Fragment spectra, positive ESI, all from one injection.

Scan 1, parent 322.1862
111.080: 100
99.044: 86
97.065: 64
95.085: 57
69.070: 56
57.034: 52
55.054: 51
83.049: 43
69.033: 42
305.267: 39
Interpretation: Ion C14H28NO7+, likely [M+NH4]+ of C14H24O7; structure open. It comes off at 5.0 min. Energy setting: 32.

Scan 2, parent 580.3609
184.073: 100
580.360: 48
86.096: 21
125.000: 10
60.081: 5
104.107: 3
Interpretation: Fragments: 184.073 C5H15NO4P+, 125.000 C2H6O4P+, 86.096 C5H12N+, 60.081 C3H10N+. Ion C28H55NO9P+, likely [M+H]+ of C28H54NO9P; structure open. Class: Glycerophospholipids. It comes off at 5.2 min. Energy setting: 32.

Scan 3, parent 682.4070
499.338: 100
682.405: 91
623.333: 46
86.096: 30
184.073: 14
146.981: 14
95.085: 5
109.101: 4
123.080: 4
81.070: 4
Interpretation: Losses from the precursor: C3H9N to 623.333. Fragments: 623.333 C31H53NaO9P+, 146.981 C2H5NaO4P+, 86.096 C5H12N+. Ion C34H62NNaO9P+, likely [M+Na]+ of C34H62NO9P; structure open. It comes off at 5.9 min. Energy setting: 32.

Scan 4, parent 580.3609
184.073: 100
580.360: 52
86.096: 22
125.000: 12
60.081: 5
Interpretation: Peaks explained: 184.073 C5H15NO4P+, 86.096 C5H12N+. Ion C28H55NO9P+, likely [M+H]+ of C28H54NO9P; structure open. Class: Glycerophospholipids. It comes off at 5.5 min. Energy setting: 32.

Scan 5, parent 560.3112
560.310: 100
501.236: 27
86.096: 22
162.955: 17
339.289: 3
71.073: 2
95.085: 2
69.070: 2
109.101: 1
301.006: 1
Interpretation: Losses from the precursor: C3H9N to 501.236. Likely the lipid LPC 18:1 (C26H52NO7P, [M+K]+). This ion alone may not settle the call. It comes off at 5.2 min. Energy setting: 32.

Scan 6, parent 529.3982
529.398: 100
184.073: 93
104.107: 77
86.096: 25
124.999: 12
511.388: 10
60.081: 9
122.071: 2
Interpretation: Losses from the precursor: H2O to 511.388. Small ions: 104.107 C5H14NO+, 86.096 C5H12N+, 60.081 C3H10N+. Ranked ion formulas (unconfirmed): C25H58N2O7P+, score 0.31; C30H54N2NaO4+, score 0.15. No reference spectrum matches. It comes off at 5.5 min. Energy setting: 32.

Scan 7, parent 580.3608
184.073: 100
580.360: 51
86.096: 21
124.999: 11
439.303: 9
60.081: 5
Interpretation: Ion C28H55NO9P+, likely [M+H]+ of C28H54NO9P; structure open. Class: Glycerophospholipids. It comes off at 5.6 min. Energy setting: 32.

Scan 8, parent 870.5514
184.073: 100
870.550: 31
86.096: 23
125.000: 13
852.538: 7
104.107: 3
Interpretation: Ion formula probably C46H81NO12P+. Class: Glycerophospholipids. It comes off at 6.0 min. Energy setting: 32.
Structure candidates, most likely first: CCCCCC(O)C=CC1C(=O)CC(O)C1CCCCCCC(=O)OC(COC(=O)CCCCCCCCc1oc(CCC)c(C)c1C)COP(=O)(O)OCC[N+](C)(C)C as [M+H]+: 15%; CCCCCC(O)C=CC1C(=O)CC(O)C1CCCCCCC(=O)OCC(COP(=O)(O)OCC[N+](C)(C)C)OC(=O)CCCCCCCCc1oc(CCC)c(C)c1C as [M+H]+: 8%; CCC=CCC(C=CC1C2CC(OO2)C1CC=CCCCC(=O)OC(COC(=O)CCCCCCCC=CCCCCCCCC)COP(=O)([O-])OCC[N+](C)(C)C)OO as [M+H]+: 3%; not listed: 74%

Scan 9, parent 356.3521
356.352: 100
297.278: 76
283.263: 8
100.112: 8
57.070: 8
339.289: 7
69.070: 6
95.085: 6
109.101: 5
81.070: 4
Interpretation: Losses from the precursor: C3H9N to 297.278. Ion formula probably C22H46NO2+. It comes off at 5.6 min. Energy setting: 32.

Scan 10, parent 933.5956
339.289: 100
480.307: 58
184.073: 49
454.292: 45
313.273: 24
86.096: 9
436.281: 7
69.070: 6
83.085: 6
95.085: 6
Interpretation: Small ions: 95.085 C7H11+, 86.096 C5H12N+, 83.085 C6H11+, 69.070 C5H9+. No formula scored well. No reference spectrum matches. It comes off at 5.4 min. Energy setting: 32.

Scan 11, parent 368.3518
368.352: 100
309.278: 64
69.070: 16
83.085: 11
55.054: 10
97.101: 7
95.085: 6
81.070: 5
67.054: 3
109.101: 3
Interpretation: Losses from the precursor: C3H9N to 309.278. Tentatively the lipid FA 18:1 ester of choline (C23H46NO2, [M]+). It comes off at 5.3 min. Energy setting: 32.

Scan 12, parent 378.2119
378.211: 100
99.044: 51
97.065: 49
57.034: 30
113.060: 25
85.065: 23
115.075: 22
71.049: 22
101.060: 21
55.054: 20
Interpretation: Ion C17H32NO8+, likely [M+NH4]+ of C17H28O8; structure open. This scan alone may not settle the call. It comes off at 5.6 min. Energy setting: 32.

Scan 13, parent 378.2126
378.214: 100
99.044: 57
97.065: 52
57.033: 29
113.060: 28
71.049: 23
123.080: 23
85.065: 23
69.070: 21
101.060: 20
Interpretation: Ion C17H32NO8+, likely [M+NH4]+ of C17H28O8; structure open. This scan alone may not settle the call. It comes off at 5.7 min. Energy setting: 32.

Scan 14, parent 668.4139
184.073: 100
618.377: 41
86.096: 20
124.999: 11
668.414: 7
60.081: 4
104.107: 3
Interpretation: Ranked ion formulas (unconfirmed): C32H63NO11P+, score 0.51. The first would be C32H62NO11P as [M+H]+. Under C32H63NO11P+: main product ions: 618.377 C31H57NO9P+, 184.073 C5H15NO4P+. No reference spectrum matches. It comes off at 5.4 min. Energy setting: 32.

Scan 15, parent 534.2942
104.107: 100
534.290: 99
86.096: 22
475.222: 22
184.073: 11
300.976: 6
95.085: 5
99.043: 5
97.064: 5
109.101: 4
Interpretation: Losses from the precursor: C3H9N to 475.222. Small ions: 104.107 C5H14NO+, 95.085 C7H11+, 86.096 C5H12N+. No formula scored well. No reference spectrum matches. It comes off at 5.4 min. Energy setting: 32.

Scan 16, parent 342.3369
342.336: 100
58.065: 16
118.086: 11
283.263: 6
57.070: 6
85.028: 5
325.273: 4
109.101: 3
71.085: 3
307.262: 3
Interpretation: Losses from the precursor: C3H9N to 283.263. Fragment formulas: 283.263 C18H35O2+, 118.086 C5H12NO2+, 109.101 C8H13+, 85.028 C4H5O2+, 58.065 C3H8N+, 57.070 C4H9+. Ion C21H44NO2+, likely [M]+ of C21H44NO2; structure open. It comes off at 5.1 min. Energy setting: 32.

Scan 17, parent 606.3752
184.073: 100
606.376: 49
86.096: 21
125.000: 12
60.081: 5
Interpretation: Tentatively the lipid PC 22:2;O (C30H56NO9P, [M+H]+). It comes off at 5.4 min. Energy setting: 32.

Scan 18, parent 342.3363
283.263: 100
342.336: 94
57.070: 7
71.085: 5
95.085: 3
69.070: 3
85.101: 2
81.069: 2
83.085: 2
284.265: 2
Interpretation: Losses from the precursor: C3H9N to 283.263. Likely hexadecanoylcholine, CCCCCCCCCCCCCCCC(=O)OCC[N+](C)(C)C or a close isomer (C21H44NO2, [M]+). Class: Organonitrogen compounds. It comes off at 5.4 min. Energy setting: 32.
Structure candidates for C21H44NO2 [M]+, most likely first: hexadecanoylcholine, CCCCCCCCCCCCCCCC(=O)OCC[N+](C)(C)C: 71%; not listed: 29%

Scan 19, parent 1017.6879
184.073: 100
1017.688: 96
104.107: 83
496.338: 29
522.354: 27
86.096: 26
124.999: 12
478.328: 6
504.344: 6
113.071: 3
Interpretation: Small ions: 104.107 C5H14NO+, 86.096 C5H12N+. No formula scored well. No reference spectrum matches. It comes off at 5.4 min. Energy setting: 32.

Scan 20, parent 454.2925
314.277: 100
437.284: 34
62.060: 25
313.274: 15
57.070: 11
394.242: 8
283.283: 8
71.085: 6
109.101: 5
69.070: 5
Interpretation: Losses from the precursor: C2H8NO4P to 313.274. The ion is C21H45NO7P+. It comes off at 5.6 min. Energy setting: 32.

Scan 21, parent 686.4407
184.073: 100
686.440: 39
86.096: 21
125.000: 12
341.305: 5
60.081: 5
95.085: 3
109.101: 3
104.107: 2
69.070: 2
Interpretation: Ion formula probably C36H65NO9P+. Class: Glycerophospholipids. It comes off at 6.0 min. Energy setting: 32.

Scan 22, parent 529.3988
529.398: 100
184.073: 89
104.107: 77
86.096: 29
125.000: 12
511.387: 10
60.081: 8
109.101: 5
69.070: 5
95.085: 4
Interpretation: Losses from the precursor: H2O to 511.387. Small ions: 109.101 C8H13+, 104.107 C5H14NO+, 86.096 C5H12N+, 69.070 C5H9+, 60.081 C3H10N+. Ranked ion formulas (unconfirmed): C32H53N2O4+, score 0.65; C25H58N2O7P+, score 0.31. The first would be C32H52N2O4 as [M+H]+. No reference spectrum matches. It comes off at 5.6 min. Energy setting: 32.

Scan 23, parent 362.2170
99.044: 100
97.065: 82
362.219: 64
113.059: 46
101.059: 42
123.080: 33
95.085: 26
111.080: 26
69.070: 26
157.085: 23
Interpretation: Ion C17H32NO7+, likely [M+NH4]+ of C17H28O7; structure open. This scan alone may not settle the call. It comes off at 5.6 min. Energy setting: 32.

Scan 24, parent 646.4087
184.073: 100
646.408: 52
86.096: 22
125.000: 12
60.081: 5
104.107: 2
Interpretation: Ion formula probably C33H61NO9P+. It comes off at 5.6 min. Energy setting: 32.

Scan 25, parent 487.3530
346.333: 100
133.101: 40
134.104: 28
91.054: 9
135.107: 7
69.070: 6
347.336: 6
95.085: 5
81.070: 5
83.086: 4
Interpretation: Losses from the precursor: C2H8NO4P to 346.333. Small ions: 133.101 C10H13+, 95.085 C7H11+, 91.054 C7H7+, 69.070 C5H9+. Ranked ion formulas (unconfirmed): C29H47N2O4+, score 0.34. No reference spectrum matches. It comes off at 5.3 min. Energy setting: 32.

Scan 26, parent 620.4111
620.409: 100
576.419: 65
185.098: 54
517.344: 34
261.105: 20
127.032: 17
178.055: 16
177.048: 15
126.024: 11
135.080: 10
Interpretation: Losses from the precursor: CO2 to 576.419. No formula scored well. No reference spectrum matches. It comes off at 6.0 min. Energy setting: 32.

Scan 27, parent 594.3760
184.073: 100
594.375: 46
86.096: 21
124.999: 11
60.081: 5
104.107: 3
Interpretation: Main product ions: 184.073 C5H15NO4P+, 124.999 C2H6O4P+, 86.096 C5H12N+. Likely the lipid PC 21:1;O (C29H57NO9P, [M]+). It comes off at 5.3 min. Energy setting: 32.

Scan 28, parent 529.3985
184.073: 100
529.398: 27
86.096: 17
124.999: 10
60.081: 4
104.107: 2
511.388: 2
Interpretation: Small ions: 86.096 C5H12N+. Ranked ion formulas (unconfirmed): C25H58N2O7P+, score 0.54; C30H54N2NaO4+, score 0.09. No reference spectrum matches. It comes off at 5.1 min. Energy setting: 32.

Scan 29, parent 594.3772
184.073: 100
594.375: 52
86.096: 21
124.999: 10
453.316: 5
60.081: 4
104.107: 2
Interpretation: Likely the lipid PC 21:1;O (C29H57NO9P, [M]+). It comes off at 5.8 min. Energy setting: 32.

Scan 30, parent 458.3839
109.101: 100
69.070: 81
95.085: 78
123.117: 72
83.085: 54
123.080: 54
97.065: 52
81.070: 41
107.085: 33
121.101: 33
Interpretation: Ion C26H52NO5+, likely [M+NH4]+ of C26H48O5; structure open. The spectrum may be mixed. It comes off at 5.1 min. Energy setting: 32.

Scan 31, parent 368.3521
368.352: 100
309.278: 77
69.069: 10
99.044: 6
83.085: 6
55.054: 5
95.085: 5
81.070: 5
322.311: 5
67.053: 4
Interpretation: Losses from the precursor: C3H9N to 309.278. Fragment formulas: 309.278 C20H37O2+, 99.044 C5H7O2+, 69.069 C5H9+. Tentatively the lipid FA 18:1 ester of choline (C23H46NO2, [M]+). It comes off at 5.6 min. Energy setting: 32.

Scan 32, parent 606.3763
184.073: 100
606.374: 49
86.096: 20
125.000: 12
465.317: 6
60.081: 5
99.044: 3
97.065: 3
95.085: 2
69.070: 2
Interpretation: Tentatively the lipid PC 22:2;O (C30H56NO9P, [M+H]+). It comes off at 5.7 min. Energy setting: 32.

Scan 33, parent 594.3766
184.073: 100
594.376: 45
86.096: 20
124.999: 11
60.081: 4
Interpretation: Likely the lipid PC 21:1;O (C29H57NO9P, [M]+). It comes off at 5.6 min. Energy setting: 32.

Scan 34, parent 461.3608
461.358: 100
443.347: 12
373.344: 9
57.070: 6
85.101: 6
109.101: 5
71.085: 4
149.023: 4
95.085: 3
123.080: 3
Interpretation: Assigned ions: 443.347 C27H48NaO3+, 85.101 C6H13+, 57.070 C4H9+. Ion C27H50NaO4+, likely [M+Na]+ of C27H50O4; structure open. It comes off at 5.8 min. Energy setting: 32.

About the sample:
Organism or sample type: Mus musculus
Acquired on: Thermo Q Exactive HF hybrid Orbitrap
Run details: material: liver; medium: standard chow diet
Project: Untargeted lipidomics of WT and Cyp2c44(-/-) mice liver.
